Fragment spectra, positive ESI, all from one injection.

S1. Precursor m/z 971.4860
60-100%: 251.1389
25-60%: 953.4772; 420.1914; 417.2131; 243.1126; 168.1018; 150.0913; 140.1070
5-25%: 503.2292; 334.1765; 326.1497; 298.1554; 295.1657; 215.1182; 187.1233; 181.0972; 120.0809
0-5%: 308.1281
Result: Likely formula C50H66N8O12 ([M+H]+, ion C50H67N8O12+). A better scan would help confirm this. tR 4.7 min.
Assigned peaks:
- 120.0809 = C8H10N+
- 140.1070 = C8H14NO+
- 150.0913 = C9H12NO+
- 168.1018 = C9H14NO2+
- 181.0972 = C9H13N2O2+
- 187.1233 = C12H15N2+
- 215.1182 = C13H15N2O+
- 251.1389 = C13H19N2O3+
- 295.1657 = C15H23N2O4+
- 298.1554 = C17H20N3O2+
- 334.1765 = C17H24N3O4+
- 953.4772 = C50H65N8O11+ (H2O lost)

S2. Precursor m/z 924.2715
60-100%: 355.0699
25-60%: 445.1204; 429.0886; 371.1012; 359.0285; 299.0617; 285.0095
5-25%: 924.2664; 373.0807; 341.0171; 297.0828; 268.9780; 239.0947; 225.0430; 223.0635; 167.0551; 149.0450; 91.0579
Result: Likely siloxane background ion. tR 7.1 min.

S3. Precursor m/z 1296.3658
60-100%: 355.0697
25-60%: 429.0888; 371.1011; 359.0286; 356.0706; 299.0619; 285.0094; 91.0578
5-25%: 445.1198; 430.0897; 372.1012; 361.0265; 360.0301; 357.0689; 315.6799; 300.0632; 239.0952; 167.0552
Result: Likely siloxane background ion. tR 7.1 min.

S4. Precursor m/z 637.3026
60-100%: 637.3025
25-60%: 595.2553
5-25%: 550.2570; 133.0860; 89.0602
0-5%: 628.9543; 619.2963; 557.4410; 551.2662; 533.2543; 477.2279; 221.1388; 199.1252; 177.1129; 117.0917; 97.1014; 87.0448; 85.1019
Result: Likely formula C37H40N4O6 ([M+H]+, ion C37H41N4O6+). Class: Tetrapyrroles and derivatives. A better scan would help confirm this. tR 6.9 min.
Assigned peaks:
- 85.1019 = C6H13+
- 87.0448 = C4H7O2+
- 550.2570 = C33H34N4O4+•
- 551.2662 = C33H35N4O4+ (C4H6O2 lost)
- 595.2553 = C34H35N4O6+ (C3H6 lost)
- 637.3025 = C37H41N4O6+ precursor

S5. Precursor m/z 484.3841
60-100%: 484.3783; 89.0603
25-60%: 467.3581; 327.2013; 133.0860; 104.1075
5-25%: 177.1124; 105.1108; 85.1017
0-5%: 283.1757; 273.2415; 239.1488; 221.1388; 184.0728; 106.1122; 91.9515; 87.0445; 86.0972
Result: Precursor loses NH3 to 467.3581. Fragments with one fitting formula: 104.1075 C5H14NO+, 89.0603 C4H9O2+, 85.1017 C6H13+. Possible markers: 104.1075 (choline), 89.0603 (polyethylene glycol unit). tR 5.9 min.

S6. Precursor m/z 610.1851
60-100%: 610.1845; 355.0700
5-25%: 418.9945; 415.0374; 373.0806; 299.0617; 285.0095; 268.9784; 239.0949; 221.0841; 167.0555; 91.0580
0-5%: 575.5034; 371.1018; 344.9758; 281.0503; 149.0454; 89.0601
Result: Likely siloxane background ion. tR 7.0 min.

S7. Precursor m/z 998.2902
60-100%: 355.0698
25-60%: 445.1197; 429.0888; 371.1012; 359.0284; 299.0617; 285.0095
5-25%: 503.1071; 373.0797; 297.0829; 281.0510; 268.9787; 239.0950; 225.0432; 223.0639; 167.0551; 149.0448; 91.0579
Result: Likely siloxane background ion. tR 7.1 min.

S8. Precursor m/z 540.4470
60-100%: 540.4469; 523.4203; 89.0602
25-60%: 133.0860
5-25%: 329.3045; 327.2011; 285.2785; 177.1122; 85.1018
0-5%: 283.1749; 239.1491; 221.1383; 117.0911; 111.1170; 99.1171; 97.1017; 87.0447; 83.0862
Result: [M+NH4]+ of C28H58O8; a weak lead is CCCCCCCCCCCCCCOCCOCCOCCOCCOCCOCCOCCO or something close to it. tR 6.6 min.
Structure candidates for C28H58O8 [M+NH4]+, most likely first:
- CCCCCCCCCCCCCCOCCOCCOCCOCCOCCOCCOCCO (0.52)
- not listed (0.48)
Assigned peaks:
- 85.1018 = C6H13+
- 87.0447 = C4H7O2+
- 97.1017 = C7H13+
- 111.1170 = C8H15+
- 117.0911 = C6H13O2+
- 285.2785 = C18H37O2+
- 327.2011 = C14H31O8+
- 523.4203 = C28H59O8+ (NH3 lost)
- 540.4469 = C28H62NO8+ precursor

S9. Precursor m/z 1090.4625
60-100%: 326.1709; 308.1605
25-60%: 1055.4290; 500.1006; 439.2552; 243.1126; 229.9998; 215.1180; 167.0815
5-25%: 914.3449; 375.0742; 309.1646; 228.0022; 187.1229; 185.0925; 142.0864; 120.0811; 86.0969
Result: Precursor loses H2O + NH3 to 1055.4290. Fragments with one fitting formula: 120.0811 C8H10N+, 86.0969 C5H12N+. Possible markers: 120.0811 (phenylalanine immonium). tR 5.0 min.

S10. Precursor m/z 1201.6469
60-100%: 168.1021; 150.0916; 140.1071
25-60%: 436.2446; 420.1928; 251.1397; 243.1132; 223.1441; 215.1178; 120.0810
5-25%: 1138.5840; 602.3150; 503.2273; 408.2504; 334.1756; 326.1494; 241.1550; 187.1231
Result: Best ion formula, uncertain: C61H89N10O15+. tR 5.1 min.
Assigned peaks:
- 120.0810 = C8H10N+
- 140.1071 = C8H14NO+
- 150.0916 = C9H12NO+
- 168.1021 = C9H14NO2+
- 187.1231 = C12H15N2+
- 215.1178 = C13H15N2O+
- 223.1441 = C12H19N2O2+
- 241.1550 = C12H21N2O3+
- 243.1132 = C14H15N2O2+
- 251.1397 = C13H19N2O3+
- 1138.5840 = C59H80N9O14+ (C2H9NO lost)

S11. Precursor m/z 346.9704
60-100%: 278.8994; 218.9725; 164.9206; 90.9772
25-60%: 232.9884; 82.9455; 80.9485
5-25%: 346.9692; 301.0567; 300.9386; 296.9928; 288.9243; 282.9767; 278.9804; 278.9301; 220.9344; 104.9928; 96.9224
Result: Likely inorganic or metal-containing ion. tR 0.3 min.

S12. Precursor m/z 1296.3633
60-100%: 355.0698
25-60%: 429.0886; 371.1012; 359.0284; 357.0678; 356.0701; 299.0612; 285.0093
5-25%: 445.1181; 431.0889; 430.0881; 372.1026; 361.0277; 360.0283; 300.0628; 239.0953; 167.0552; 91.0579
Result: Likely siloxane background ion. tR 7.3 min.

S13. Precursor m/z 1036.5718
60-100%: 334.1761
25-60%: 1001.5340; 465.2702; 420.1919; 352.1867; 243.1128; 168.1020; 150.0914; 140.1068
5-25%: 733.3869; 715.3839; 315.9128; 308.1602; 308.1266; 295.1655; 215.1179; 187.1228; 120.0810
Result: Precursor loses H2O + NH3 to 1001.5340. Fragments with one fitting formula: 120.0810 C8H10N+. tR 4.8 min.

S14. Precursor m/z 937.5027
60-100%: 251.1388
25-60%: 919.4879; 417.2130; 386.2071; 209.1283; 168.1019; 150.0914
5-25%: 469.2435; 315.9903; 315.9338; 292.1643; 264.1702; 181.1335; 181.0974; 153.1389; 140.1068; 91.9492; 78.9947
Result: Best ion formula, uncertain: C47H69N8O12+. tR 4.6 min.
Assigned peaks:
- 140.1068 = C8H14NO+
- 150.0914 = C9H12NO+
- 153.1389 = C9H17N2+
- 168.1019 = C9H14NO2+
- 181.0974 = C9H13N2O2+
- 181.1335 = C10H17N2O+
- 209.1283 = C11H17N2O2+

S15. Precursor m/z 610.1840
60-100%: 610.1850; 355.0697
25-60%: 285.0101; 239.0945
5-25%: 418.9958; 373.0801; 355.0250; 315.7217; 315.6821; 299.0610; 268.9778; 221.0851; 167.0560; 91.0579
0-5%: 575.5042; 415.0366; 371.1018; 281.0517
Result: Likely siloxane background ion. tR 7.2 min.

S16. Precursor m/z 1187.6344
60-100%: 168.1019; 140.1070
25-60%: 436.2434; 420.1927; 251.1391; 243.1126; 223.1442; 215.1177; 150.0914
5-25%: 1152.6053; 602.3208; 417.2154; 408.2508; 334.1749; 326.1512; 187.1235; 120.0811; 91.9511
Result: Precursor loses H2O + NH3 to 1152.6053. Fragments with one fitting formula: 120.0811 C8H10N+. Possible markers: 120.0811 (phenylalanine immonium). tR 5.3 min.

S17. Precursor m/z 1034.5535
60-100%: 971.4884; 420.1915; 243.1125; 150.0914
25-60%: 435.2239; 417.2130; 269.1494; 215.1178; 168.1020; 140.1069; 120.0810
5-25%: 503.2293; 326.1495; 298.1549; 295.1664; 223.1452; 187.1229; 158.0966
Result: Fragments with one fitting formula: 158.0966 C11H12N+, 120.0810 C8H10N+. Possible markers: 120.0810 (phenylalanine immonium). tR 4.5 min.

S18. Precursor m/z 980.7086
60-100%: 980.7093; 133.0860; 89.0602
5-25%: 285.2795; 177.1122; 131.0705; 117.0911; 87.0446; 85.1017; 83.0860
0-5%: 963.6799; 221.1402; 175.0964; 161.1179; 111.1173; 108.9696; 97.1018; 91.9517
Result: [M+NH4]+ of C48H98O18; a weak lead is CCCCCCCCCCCCCCOCCOCCOCCOCCOCCOCCOCCOCCOCCOCCOCCOCCOCCOCCOCCOCCOCCO or something close to it. tR 6.5 min.
Structure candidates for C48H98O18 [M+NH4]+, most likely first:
- CCCCCCCCCCCCCCOCCOCCOCCOCCOCCOCCOCCOCCOCCOCCOCCOCCOCCOCCOCCOCCOCCO (0.30)
- not listed (0.70)
Assigned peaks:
- 83.0860 = C6H11+
- 85.1017 = C6H13+
- 87.0446 = C4H7O2+
- 89.0602 = C4H9O2+
- 97.1018 = C7H13+
- 117.0911 = C6H13O2+
- 131.0705 = C6H11O3+
- 133.0860 = C6H13O3+
- 177.1122 = C8H17O4+
- 285.2795 = C18H37O2+
- 980.7093 = C48H102NO18+ precursor

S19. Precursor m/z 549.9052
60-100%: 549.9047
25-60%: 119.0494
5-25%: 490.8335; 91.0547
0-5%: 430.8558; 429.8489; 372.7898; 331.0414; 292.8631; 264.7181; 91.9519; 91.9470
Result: Precursor loses C3H9N to 490.8335. Fragments with one fitting formula: 91.0547 C7H7+. Possible markers: 91.0547 (benzyl or tropylium). tR 4.4 min.

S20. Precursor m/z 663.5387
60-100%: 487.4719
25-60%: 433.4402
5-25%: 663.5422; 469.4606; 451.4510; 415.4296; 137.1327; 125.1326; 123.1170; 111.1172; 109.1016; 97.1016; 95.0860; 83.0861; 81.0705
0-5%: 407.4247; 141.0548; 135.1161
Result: Likely formula C37H74O9 ([M+H]+, ion C37H75O9+). tR 6.7 min.
Assigned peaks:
- 81.0705 = C6H9+
- 83.0861 = C6H11+
- 95.0860 = C7H11+
- 97.1016 = C7H13+
- 109.1016 = C8H13+
- 111.1172 = C8H15+
- 123.1170 = C9H15+
- 125.1326 = C9H17+
- 137.1327 = C10H17+
- 141.0548 = C7H9O3+
- 407.4247 = C28H55O+
- 451.4510 = C30H59O2+
- 469.4606 = C30H61O3+ (C7H14O6 lost)
- 487.4719 = C30H63O4+ (C7H12O5 lost)
- 663.5422 = C37H75O9+ precursor

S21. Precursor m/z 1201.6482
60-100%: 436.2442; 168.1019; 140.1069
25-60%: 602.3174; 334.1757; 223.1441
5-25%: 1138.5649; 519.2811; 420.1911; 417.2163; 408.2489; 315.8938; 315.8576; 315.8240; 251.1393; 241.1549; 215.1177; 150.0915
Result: Best ion formula, uncertain: C61H89N10O15+. tR 5.2 min.
Assigned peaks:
- 140.1069 = C8H14NO+
- 150.0915 = C9H12NO+
- 168.1019 = C9H14NO2+
- 215.1177 = C13H15N2O+
- 223.1441 = C12H19N2O2+
- 241.1549 = C12H21N2O3+
- 251.1393 = C13H19N2O3+

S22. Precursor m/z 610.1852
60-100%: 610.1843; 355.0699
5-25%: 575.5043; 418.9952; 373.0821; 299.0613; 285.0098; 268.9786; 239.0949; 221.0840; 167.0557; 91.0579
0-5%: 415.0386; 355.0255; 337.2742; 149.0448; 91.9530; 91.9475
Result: Likely siloxane background ion. tR 7.1 min.

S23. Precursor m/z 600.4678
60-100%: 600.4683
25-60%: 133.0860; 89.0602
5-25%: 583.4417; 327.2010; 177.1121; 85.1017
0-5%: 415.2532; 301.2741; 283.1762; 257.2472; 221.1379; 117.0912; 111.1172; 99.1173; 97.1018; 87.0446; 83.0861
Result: [M+NH4]+ of C30H62O10; a weak lead is CCCCCCCCCCOCC(C)OCC(C)OCCOCCOCCOCCOCCOCCOCCO or something close to it. tR 6.2 min.
Structure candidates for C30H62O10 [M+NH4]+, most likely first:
- CCCCCCCCCCOCC(C)OCC(C)OCCOCCOCCOCCOCCOCCOCCO (0.51)
- Polidocanol, CCCCCCCCCCCCOCCOCCOCCOCCOCCOCCOCCOCCOCCO (0.03)
- not listed (0.46)
Assigned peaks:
- 83.0861 = C6H11+
- 85.1017 = C6H13+
- 87.0446 = C4H7O2+
- 89.0602 = C4H9O2+
- 97.1018 = C7H13+
- 99.1173 = C7H15+
- 111.1172 = C8H15+
- 117.0912 = C6H13O2+
- 133.0860 = C6H13O3+
- 177.1121 = C8H17O4+
- 221.1379 = C10H21O5+
- 257.2472 = C16H33O2+
- 283.1762 = C12H27O7+
- 301.2741 = C18H37O3+
- 327.2010 = C14H31O8+
- 415.2532 = C18H39O10+ (C12H27N lost)
- 583.4417 = C30H63O10+ (NH3 lost)
- 600.4683 = C30H66NO10+ precursor

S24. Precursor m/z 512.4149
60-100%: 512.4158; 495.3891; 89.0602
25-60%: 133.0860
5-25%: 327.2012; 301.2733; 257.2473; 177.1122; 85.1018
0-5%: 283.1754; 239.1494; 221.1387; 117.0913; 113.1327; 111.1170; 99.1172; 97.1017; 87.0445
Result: Likely Dodecylheptaglycol, CCCCCCCCCCCCOCCOCCOCCOCCOCCOCCOCCO or a close isomer (C26H54O8, [M+NH4]+). tR 6.3 min.
Structure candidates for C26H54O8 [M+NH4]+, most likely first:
- Dodecylheptaglycol, CCCCCCCCCCCCOCCOCCOCCOCCOCCOCCOCCO (0.70)
- not listed (0.30)
Assigned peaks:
- 85.1018 = C6H13+
- 89.0602 = C4H9O2+
- 97.1017 = C7H13+
- 117.0913 = C6H13O2+
- 133.0860 = C6H13O3+
- 177.1122 = C8H17O4+
- 257.2473 = C16H33O2+
- 327.2012 = C14H31O8+ (C12H27N lost)
- 495.3891 = C26H55O8+ (NH3 lost)
- 512.4158 = C26H58NO8+ precursor

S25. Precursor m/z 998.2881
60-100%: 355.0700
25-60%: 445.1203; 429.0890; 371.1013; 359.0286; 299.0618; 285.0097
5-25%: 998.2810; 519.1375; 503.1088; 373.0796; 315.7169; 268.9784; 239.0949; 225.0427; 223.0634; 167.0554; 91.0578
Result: Likely siloxane background ion. tR 7.2 min.

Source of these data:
Organism: Rivularia
Instrument: Q Exactive
Sample metadata: method: metabolomics LC-MS/MS, positive mode, Q Exactive
Data set: Native Metabolomics Protease Inhibitor Screening of Cyanobacteria Extracts
Keywords: Functional Metabolomics, Native Metabolomics, LC-MS/MS, Protease Inhibitor
MassIVE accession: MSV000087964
